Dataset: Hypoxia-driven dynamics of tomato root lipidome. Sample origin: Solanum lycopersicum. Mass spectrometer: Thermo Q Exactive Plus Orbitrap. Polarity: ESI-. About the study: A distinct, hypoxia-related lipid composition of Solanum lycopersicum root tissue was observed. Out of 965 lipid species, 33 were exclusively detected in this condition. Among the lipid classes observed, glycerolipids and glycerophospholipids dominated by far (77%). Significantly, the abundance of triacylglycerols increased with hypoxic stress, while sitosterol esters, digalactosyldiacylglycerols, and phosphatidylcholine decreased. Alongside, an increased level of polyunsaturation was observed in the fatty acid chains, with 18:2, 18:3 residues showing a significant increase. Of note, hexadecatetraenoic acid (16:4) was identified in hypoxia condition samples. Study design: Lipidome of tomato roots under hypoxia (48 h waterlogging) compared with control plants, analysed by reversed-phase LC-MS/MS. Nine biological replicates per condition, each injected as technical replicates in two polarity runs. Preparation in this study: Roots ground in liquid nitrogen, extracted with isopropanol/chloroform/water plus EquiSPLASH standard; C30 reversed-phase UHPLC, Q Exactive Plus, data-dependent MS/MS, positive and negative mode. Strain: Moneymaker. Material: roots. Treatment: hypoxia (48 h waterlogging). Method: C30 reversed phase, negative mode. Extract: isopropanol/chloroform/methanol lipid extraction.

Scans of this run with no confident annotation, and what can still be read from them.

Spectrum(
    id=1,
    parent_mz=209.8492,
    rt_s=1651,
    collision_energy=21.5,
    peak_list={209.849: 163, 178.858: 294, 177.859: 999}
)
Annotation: Reads as inorganic or metal-containing ion. This scan alone may not settle the call. Estimated probability 0.78.

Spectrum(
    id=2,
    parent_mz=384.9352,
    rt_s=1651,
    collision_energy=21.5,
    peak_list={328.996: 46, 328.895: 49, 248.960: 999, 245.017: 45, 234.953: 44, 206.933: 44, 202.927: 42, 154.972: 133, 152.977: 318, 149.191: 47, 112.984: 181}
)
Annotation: Reads as inorganic or metal-containing ion. Estimated probability 0.80.

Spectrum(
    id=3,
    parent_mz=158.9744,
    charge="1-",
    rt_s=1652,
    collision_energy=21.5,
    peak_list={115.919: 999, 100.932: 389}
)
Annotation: Reads as inorganic or metal-containing ion. Estimated probability 0.80.

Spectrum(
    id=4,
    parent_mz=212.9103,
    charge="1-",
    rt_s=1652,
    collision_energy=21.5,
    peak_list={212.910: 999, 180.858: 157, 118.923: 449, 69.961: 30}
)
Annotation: Reads as inorganic or metal-containing ion. Estimated probability 0.80.

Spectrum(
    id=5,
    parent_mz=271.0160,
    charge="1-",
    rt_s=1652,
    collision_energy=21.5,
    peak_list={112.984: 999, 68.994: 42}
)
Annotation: Reads as inorganic or metal-containing ion. Estimated probability 0.80.

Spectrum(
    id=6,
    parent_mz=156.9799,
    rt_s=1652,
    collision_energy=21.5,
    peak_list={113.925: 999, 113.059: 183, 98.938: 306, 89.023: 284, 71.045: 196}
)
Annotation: Reads as inorganic or metal-containing ion. This scan alone may not settle the call. Estimated probability 0.78.

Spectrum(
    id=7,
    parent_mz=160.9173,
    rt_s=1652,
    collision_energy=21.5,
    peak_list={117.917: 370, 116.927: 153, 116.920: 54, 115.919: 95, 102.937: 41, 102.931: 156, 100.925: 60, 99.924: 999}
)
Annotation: Reads as inorganic or metal-containing ion. Estimated probability 0.80. The spectrum may be mixed.

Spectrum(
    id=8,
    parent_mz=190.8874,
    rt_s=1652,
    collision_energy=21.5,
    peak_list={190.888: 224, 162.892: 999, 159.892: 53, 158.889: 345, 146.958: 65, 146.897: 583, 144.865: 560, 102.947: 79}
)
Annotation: Reads as inorganic or metal-containing ion. Estimated probability 0.80. The spectrum may be mixed.

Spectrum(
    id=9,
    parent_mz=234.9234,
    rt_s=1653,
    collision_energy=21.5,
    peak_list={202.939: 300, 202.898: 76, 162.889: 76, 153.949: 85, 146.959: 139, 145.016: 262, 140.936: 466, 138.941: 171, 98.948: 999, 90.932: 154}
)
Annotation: Reads as inorganic or metal-containing ion. Estimated probability 0.80.

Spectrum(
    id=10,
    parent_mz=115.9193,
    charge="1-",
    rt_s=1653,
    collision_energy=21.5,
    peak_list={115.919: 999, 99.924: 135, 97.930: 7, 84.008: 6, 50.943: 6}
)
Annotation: Reads as inorganic or metal-containing ion. This scan alone may not settle the call. Estimated probability 0.78.

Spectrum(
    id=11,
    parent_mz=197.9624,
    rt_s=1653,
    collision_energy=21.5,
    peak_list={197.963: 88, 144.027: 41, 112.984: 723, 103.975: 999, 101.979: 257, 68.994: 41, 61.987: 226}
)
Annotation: Reads as inorganic or metal-containing ion. Estimated probability 0.80.

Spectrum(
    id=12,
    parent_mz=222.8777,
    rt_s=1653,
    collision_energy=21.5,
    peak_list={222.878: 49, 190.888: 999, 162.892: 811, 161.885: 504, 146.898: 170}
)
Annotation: Reads as inorganic or metal-containing ion. Estimated probability 0.80.

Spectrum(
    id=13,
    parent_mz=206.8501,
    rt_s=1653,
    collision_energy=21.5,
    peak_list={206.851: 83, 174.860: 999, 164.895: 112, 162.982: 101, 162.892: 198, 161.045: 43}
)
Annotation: Reads as inorganic or metal-containing ion. Estimated probability 0.80.

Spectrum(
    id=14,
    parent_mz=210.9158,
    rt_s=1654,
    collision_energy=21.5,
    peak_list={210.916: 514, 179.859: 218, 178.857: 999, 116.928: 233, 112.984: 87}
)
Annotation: Reads as inorganic or metal-containing ion. Estimated probability 0.80. The spectrum may be mixed.

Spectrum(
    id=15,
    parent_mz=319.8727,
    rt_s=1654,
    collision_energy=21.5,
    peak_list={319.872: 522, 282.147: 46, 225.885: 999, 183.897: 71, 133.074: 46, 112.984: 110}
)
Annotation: Reads as inorganic or metal-containing ion. Estimated probability 0.80.

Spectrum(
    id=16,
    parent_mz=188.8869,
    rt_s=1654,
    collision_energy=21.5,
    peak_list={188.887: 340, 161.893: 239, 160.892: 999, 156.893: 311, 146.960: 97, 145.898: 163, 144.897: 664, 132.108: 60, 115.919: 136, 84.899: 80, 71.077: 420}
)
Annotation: Reads as inorganic or metal-containing ion. Estimated probability 0.80.

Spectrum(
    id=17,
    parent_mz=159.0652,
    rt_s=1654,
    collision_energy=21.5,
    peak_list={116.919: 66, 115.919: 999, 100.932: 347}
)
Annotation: Reads as inorganic or metal-containing ion. Estimated probability 0.80. The spectrum may be mixed.

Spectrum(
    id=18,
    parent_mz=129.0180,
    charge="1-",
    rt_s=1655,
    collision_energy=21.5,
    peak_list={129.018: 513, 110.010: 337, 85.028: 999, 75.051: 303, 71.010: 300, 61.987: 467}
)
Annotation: Reads as inorganic or metal-containing ion. This scan alone may not settle the call. Estimated probability 0.78. The spectrum may be mixed.

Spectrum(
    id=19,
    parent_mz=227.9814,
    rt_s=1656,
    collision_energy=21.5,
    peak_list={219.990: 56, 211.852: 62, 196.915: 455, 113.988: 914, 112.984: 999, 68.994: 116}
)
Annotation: Reads as inorganic or metal-containing ion. Estimated probability 0.80.

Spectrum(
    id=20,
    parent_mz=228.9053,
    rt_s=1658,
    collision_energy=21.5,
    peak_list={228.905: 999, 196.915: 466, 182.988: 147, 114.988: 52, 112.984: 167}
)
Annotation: Reads as inorganic or metal-containing ion. Estimated probability 0.80.

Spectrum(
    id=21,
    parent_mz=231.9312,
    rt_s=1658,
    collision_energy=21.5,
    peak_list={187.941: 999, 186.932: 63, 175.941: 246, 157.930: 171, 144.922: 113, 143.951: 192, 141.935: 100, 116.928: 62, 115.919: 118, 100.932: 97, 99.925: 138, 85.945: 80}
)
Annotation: Reads as inorganic or metal-containing ion. Estimated probability 0.80.

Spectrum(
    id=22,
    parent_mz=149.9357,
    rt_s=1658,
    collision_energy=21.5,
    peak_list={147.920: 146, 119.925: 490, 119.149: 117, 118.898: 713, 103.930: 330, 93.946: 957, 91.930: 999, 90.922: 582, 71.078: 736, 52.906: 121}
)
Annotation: Reads as inorganic or metal-containing ion. Estimated probability 0.80.

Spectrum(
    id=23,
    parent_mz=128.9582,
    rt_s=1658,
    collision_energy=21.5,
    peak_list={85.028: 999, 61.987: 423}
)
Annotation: Reads as inorganic or metal-containing ion. This scan alone may not settle the call. Estimated probability 0.78. The spectrum may be mixed.

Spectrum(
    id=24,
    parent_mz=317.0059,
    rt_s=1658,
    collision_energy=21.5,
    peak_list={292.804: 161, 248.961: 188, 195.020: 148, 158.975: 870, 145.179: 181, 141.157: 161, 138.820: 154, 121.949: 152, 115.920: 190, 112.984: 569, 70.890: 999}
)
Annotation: Reads as inorganic or metal-containing ion. Estimated probability 0.80.

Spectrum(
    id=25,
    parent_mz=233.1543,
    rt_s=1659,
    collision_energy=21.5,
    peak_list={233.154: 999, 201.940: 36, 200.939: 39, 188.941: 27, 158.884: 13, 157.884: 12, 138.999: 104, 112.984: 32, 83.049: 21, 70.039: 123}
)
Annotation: Reads as inorganic or metal-containing ion. This scan alone may not settle the call. Estimated probability 0.78.
